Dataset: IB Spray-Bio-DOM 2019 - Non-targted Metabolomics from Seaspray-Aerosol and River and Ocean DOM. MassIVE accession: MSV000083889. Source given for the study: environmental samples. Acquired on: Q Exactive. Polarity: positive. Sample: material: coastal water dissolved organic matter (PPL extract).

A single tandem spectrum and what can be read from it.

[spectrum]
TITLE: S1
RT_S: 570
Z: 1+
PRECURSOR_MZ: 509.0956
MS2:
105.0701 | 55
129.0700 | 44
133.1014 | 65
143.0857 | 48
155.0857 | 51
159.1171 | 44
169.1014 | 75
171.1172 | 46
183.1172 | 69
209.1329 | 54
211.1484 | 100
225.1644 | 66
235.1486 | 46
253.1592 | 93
Tentative formulas, best first: C19H25O14S+ 0.86. If C19H25O14S+: fragments: 211.1484 C16H19+, 209.1329 C16H17+, 183.1172 C14H15+, 171.1172 C13H15+, 169.1014 C13H13+, 159.1171 C12H15+, 155.0857 C12H11+, 143.0857 C11H11+, 133.1014 C10H13+, 129.0700 C10H9+, 105.0701 C8H9+.
